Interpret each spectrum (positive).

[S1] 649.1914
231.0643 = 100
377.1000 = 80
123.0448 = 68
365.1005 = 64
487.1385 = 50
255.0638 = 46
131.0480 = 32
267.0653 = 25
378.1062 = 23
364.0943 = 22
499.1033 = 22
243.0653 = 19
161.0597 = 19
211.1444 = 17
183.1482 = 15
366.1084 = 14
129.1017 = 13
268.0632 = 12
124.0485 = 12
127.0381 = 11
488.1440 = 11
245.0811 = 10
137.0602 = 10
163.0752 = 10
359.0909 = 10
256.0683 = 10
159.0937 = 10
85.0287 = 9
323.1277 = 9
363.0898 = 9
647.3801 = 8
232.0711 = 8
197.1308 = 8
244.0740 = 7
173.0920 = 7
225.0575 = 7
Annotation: Mass differences fit C6H10O5 to 487.1385. Fragments with one fitting formula: 173.0920 C7H13N2O3+, 129.1017 C6H13N2O+, 85.0287 C4H5O2+. RT = 4.1 min

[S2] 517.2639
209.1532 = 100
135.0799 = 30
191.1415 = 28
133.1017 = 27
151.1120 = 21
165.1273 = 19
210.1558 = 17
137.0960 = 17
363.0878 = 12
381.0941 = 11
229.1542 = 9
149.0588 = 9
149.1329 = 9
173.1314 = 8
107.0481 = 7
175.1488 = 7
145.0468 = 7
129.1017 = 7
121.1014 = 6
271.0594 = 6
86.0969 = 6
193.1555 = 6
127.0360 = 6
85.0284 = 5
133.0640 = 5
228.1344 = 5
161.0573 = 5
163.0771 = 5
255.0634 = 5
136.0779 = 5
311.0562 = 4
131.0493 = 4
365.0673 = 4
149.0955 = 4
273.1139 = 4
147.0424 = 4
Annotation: Likely formula C25H40O11 ([M+H]+, ion C25H41O11+). Confidence 0.88. RT = 4.0 min.
Candidates for C25H40O11 [M+H]+, with the chance of each: Gusanlungionoside A, CC1=CC(=O)CC(C)(C)C1C=CC(C)OC1OC(CO)C(O)C(O)C1OC1OC(C)C(O)C(O)C1O: 15%; Eriojaposide B, CC1=CC(=O)CC(C)(C)C1C=CC(C)OC1OC(COC2OC(C)C(O)C(O)C2O)C(O)C(O)C1O: 11%; none of these: 74%
Peak assignments: 271.0594 C15H11O5+; 209.1532 C13H21O2+; 175.1488 C13H19+; 173.1314 C13H17+; 165.1273 C11H17O+; 151.1120 C10H15O+; 149.1329 C11H17+; 149.0955 C10H13O+; 149.0588 C9H9O2+; 137.0960 C9H13O+; 135.0799 C9H11O+; 133.1017 C10H13+; 133.0640 C9H9O+; 131.0493 C9H7O+; 121.1014 C9H13+; 107.0481 C7H7O+; 85.0284 C4H5O2+

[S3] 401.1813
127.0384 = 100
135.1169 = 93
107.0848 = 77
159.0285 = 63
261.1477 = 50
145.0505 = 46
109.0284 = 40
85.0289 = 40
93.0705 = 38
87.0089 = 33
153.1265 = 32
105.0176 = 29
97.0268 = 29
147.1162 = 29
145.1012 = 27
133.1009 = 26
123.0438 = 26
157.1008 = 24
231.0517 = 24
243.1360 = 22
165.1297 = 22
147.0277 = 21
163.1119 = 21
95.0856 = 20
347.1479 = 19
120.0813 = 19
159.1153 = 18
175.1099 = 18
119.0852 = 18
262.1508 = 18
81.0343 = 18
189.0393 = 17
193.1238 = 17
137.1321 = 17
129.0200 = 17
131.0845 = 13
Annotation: Fragments with one fitting formula: 163.1119 C11H15O+, 159.0285 C6H7O5+, 157.1008 C12H13+, 147.1162 C11H15+, 145.1012 C11H13+, 145.0505 C7H5N4+, 137.1321 C10H17+, 135.1169 C10H15+, 133.1009 C10H13+, 127.0384 C6H7O3+, 123.0438 C7H7O2+, 119.0852 C9H11+, 109.0284 C6H5O2+, 105.0176 C3H5O4+, 95.0856 C7H11+. RT = 4.0 min

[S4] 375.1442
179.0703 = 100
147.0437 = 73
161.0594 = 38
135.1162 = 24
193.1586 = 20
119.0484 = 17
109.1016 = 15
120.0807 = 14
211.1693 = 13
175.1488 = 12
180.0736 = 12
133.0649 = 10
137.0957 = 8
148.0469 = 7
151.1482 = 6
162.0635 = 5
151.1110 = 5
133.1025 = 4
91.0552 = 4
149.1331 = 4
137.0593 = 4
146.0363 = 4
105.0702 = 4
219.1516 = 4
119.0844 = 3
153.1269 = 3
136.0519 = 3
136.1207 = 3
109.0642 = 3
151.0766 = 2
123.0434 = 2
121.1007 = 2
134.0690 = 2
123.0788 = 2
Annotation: Fragments with one fitting formula: 151.1482 C11H19+, 137.0957 C9H13O+, 135.1162 C10H15+, 120.0807 C8H10N+. RT = 4.1 min

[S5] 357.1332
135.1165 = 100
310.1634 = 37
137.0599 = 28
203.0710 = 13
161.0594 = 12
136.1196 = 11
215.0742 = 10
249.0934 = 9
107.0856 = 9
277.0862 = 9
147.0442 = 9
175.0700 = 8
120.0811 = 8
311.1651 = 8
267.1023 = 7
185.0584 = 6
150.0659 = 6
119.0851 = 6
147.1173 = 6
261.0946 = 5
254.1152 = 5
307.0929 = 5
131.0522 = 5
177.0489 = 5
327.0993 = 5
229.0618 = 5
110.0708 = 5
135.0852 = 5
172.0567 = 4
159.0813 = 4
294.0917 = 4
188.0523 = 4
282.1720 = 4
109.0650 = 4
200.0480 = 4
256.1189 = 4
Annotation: Best ion formula, uncertain: C20H21O6+. Confidence 0.56. RT = 4.0 min.
Peak assignments: 277.0862 C18H13O3+ (loss of C2H8O3); 203.0710 C12H11O3+; 161.0594 C10H9O2+; 147.1173 C11H15+; 147.0442 C9H7O2+; 137.0599 C8H9O2+; 135.1165 C10H15+; 119.0851 C9H11+; 109.0650 C7H9O+; 107.0856 C8H11+

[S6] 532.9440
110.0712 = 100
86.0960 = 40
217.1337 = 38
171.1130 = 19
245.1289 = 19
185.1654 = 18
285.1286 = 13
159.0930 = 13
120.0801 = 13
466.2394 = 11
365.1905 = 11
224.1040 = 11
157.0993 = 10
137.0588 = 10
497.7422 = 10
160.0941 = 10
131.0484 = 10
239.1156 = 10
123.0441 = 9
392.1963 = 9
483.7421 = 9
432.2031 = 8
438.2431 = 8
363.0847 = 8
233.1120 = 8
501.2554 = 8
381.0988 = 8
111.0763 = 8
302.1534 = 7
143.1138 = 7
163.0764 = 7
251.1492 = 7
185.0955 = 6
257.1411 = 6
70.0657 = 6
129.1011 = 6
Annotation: Fragments with one fitting formula: 171.1130 C8H15N2O2+, 123.0441 C7H7O2+, 110.0712 C5H8N3+, 86.0960 C5H12N+. Often a marker: 110.0712 (histidine immonium), 86.0960 (leucine or isoleucine immonium); isomers are possible. RT = 4.3 min

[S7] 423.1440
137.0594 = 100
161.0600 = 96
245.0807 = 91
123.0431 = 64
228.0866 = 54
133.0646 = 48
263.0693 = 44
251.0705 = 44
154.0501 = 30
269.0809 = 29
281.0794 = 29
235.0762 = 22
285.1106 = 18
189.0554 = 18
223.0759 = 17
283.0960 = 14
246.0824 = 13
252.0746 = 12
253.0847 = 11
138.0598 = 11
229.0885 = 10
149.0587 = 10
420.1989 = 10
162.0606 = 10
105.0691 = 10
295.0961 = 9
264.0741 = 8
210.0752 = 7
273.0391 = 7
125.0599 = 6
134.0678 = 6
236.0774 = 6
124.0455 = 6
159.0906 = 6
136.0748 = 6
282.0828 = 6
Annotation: Best ion formula, uncertain: C24H23O7+. Confidence 0.52. RT = 4.2 min.
Peak assignments: 295.0961 C18H15O4+; 283.0960 C17H15O4+; 273.0391 C14H9O6+; 269.0809 C16H13O4+; 263.0693 C17H11O3+; 253.0847 C16H13O3+; 251.0705 C16H11O3+; 245.0807 C14H13O4+; 223.0759 C15H11O2+; 189.0554 C11H9O3+; 161.0600 C10H9O2+; 149.0587 C9H9O2+; 137.0594 C8H9O2+; 133.0646 C9H9O+; 125.0599 C7H9O2+; 123.0431 C7H7O2+; 105.0691 C8H9+

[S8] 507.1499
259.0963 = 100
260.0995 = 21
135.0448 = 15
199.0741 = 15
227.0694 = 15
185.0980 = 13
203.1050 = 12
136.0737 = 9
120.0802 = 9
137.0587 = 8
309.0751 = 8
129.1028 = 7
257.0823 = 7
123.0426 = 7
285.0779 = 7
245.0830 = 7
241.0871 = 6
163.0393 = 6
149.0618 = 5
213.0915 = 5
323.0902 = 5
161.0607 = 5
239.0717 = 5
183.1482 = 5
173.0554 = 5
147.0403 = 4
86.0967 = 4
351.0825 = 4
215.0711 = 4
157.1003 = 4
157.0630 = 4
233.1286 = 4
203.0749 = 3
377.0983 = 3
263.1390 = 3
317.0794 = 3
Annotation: Likely formula C24H26O12 ([M+H]+, ion C24H27O12+). Confidence 0.80. RT = 4.1 min.
Peak assignments: 323.0902 C19H15O5+; 309.0751 C18H13O5+; 259.0963 C15H15O4+; 227.0694 C14H11O3+; 213.0915 C14H13O2+; 199.0741 C13H11O2+; 163.0393 C9H7O3+; 137.0587 C8H9O2+; 135.0448 C8H7O2+

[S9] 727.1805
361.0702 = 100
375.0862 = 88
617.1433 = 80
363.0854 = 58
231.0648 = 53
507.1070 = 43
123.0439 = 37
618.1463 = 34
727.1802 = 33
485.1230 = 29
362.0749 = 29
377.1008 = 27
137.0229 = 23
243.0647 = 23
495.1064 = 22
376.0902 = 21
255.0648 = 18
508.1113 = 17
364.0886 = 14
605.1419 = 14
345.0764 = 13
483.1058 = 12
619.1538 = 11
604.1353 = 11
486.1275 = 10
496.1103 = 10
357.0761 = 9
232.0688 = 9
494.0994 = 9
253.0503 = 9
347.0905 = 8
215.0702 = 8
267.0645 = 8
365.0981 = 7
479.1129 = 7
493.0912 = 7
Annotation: Best ion formula, uncertain: C42H31O12+. Likely class: 2-arylbenzofuran flavonoids. Confidence 0.80. RT = 4.5 min.
Peak assignments: 727.1802 precursor; 617.1433 C36H25O10+; 605.1419 C35H25O10+; 604.1353 C35H24O10+•; 507.1070 C30H19O8+; 495.1064 C29H19O8+; 493.0912 C29H17O8+; 485.1230 C28H21O8+; 483.1058 C28H19O8+; 479.1129 C29H19O7+; 377.1008 C22H17O6+; 375.0862 C22H15O6+; 363.0854 C21H15O6+; 361.0702 C21H13O6+; 357.0761 C22H13O5+; 347.0905 C21H15O5+; 267.0645 C16H11O4+; 255.0648 C15H11O4+; 243.0647 C14H11O4+; 231.0648 C13H11O4+; 215.0702 C13H11O3+; 137.0229 C7H5O3+; 123.0439 C7H7O2+

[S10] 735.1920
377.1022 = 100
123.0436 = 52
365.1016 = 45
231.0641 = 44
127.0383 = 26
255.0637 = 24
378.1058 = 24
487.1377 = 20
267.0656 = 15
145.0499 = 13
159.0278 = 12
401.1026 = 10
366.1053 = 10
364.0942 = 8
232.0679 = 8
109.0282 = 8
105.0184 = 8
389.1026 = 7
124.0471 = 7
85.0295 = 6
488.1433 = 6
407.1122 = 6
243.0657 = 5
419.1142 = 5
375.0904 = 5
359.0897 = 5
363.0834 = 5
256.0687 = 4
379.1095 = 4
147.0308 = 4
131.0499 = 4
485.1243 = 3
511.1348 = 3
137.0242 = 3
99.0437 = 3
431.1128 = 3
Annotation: Likely formula C37H34O16 ([M+H]+, ion C37H35O16+). Confidence 0.90. RT = 4.2 min.
Peak assignments: 487.1377 C28H23O8+; 407.1122 C23H19O7+; 401.1026 C24H17O6+; 389.1026 C23H17O6+; 377.1022 C22H17O6+; 365.1016 C21H17O6+; 267.0656 C16H11O4+; 243.0657 C14H11O4+; 231.0641 C13H11O4+; 159.0278 C6H7O5+; 145.0499 C6H9O4+; 127.0383 C6H7O3+; 123.0436 C7H7O2+; 109.0282 C6H5O2+; 105.0184 C3H5O4+

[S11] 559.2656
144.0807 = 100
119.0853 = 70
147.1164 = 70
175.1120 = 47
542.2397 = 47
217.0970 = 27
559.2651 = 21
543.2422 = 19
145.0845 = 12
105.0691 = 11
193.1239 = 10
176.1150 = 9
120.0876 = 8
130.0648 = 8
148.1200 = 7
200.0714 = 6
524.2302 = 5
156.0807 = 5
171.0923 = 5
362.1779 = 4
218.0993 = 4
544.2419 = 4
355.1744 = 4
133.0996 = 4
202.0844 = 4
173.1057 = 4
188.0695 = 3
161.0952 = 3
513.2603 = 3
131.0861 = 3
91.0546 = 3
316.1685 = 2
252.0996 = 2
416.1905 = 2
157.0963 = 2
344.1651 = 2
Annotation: Mass differences fit NH3 to 542.2397. Fragments with one fitting formula: 156.0807 C11H10N+, 147.1164 C11H15+, 144.0807 C10H10N+, 130.0648 C9H8N+, 119.0853 C9H11+. RT = 4.2 min

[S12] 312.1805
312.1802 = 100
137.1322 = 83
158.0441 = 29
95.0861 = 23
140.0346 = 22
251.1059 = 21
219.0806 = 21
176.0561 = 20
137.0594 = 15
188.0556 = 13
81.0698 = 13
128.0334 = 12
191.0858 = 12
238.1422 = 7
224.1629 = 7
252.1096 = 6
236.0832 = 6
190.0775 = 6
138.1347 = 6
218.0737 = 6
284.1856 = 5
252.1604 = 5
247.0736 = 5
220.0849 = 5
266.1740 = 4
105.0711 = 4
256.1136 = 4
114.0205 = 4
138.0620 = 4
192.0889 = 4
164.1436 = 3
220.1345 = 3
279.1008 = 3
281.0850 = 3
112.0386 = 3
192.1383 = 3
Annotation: Likely formula C16H25NO5 ([M+H]+, ion C16H26NO5+). Confidence 0.72. RT = 4.0 min.
Peak assignments: 312.1802 precursor; 284.1856 C15H26NO4+ (loss of CO); 266.1740 C15H24NO3+ (loss of CH2O2); 188.0556 C7H10NO5+; 164.1436 C11H18N+; 158.0441 C6H8NO4+; 140.0346 C6H6NO3+; 137.1322 C10H17+; 137.0594 C8H9O2+; 128.0334 C5H6NO3+; 95.0861 C7H11+; 81.0698 C6H9+

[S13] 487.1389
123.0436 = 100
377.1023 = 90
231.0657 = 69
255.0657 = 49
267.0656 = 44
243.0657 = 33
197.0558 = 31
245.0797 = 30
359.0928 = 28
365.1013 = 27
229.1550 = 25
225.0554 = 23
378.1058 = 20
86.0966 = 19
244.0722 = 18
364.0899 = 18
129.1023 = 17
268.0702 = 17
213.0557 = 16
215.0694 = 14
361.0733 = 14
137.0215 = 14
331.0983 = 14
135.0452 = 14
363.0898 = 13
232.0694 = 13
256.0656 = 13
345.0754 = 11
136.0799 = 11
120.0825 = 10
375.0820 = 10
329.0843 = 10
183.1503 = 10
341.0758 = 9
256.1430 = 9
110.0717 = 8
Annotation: Fragments with one fitting formula: 129.1023 C6H13N2O+, 123.0436 C7H7O2+, 86.0966 C5H12N+. Often a marker: 86.0966 (leucine or isoleucine immonium); isomers are possible. RT = 3.9 min

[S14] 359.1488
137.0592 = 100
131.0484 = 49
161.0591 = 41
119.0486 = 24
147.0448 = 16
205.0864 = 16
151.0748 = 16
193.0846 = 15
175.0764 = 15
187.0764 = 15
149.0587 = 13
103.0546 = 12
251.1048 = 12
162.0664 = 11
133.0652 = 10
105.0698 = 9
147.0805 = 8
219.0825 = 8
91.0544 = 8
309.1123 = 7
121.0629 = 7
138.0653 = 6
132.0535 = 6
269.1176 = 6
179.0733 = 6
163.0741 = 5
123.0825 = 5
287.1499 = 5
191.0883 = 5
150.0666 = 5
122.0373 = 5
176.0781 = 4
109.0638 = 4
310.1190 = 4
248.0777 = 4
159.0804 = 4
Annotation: [M+H-H2O]+ of C20H24O7; best candidate, uncertain: COc1cc(C(O)C(CO)Oc2ccc(C=CCO)cc2OC)ccc1O. Confidence 0.57. RT = 3.8 min.
Candidates for C20H24O7 [M+H-H2O]+, with the chance of each: COc1cc(C(O)C(CO)Oc2ccc(C=CCO)cc2OC)ccc1O: 57%; none of these: 43%
Peak assignments: 309.1123 C19H17O4+ (loss of CH6O2); 269.1176 C17H17O3+ (loss of C3H6O3); 205.0864 C12H13O3+; 162.0664 C10H10O2+•; 161.0591 C10H9O2+; 151.0748 C9H11O2+; 149.0587 C9H9O2+; 147.0805 C10H11O+; 147.0448 C9H7O2+; 137.0592 C8H9O2+; 133.0652 C9H9O+; 131.0484 C9H7O+; 119.0486 C8H7O+; 109.0638 C7H9O+; 105.0698 C8H9+; 103.0546 C8H7+; 91.0544 C7H7+

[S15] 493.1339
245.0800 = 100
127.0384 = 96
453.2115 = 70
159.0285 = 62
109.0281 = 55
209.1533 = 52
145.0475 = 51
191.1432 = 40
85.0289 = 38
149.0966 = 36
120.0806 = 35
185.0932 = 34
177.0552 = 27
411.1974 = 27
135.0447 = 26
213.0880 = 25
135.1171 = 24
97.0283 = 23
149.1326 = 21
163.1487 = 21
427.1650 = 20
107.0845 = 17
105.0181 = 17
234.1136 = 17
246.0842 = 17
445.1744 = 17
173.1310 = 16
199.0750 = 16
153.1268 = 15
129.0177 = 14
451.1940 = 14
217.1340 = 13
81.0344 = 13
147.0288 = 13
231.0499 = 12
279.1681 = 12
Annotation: Fragments with one fitting formula: 159.0285 C6H7O5+, 153.1268 C10H17O+, 149.1326 C11H17+, 147.0288 C5H7O5+, 135.1171 C10H15+, 129.0177 C5H5O4+, 127.0384 C6H7O3+, 120.0806 C8H10N+, 109.0281 C6H5O2+, 105.0181 C3H5O4+, 97.0283 C5H5O2+. Often a marker: 120.0806 (phenylalanine immonium); isomers are possible. RT = 3.9 min

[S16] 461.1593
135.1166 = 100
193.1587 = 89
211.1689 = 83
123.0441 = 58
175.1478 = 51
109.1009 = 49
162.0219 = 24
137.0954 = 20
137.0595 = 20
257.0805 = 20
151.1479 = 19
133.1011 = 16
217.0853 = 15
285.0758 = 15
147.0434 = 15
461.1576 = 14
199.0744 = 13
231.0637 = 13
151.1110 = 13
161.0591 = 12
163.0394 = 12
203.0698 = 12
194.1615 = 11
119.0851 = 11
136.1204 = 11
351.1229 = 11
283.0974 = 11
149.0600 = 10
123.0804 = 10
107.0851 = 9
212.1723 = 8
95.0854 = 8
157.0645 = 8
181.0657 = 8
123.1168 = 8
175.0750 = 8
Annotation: Likely formula C27H24O7 ([M+H]+, ion C27H25O7+). This scan alone may not settle the call. Confidence 0.74. RT = 4.4 min.
Peak assignments: 461.1576 precursor; 351.1229 C21H19O5+; 285.0758 C16H13O5+; 257.0805 C15H13O4+; 217.0853 C13H13O3+; 203.0698 C12H11O3+; 199.0744 C13H11O2+; 175.0750 C11H11O2+; 163.0394 C9H7O3+; 161.0591 C10H9O2+; 157.0645 C11H9O+; 151.1110 C10H15O+; 149.0600 C9H9O2+; 147.0434 C9H7O2+; 137.0954 C9H13O+; 137.0595 C8H9O2+; 135.1166 C10H15+; 133.1011 C10H13+; 123.1168 C9H15+; 123.0804 C8H11O+; 123.0441 C7H7O2+; 119.0851 C9H11+; 109.1009 C8H13+; 107.0851 C8H11+; 95.0854 C7H11+

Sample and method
Source given for the study: food metagenome
MS platform: maXis
Study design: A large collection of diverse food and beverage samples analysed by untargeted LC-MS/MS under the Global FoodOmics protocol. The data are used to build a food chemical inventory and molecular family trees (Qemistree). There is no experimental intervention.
Sample metadata: method: dilution 1x; material: Frederick (purple) passion fruit
Dataset: GFOP - subsets - Qemistree
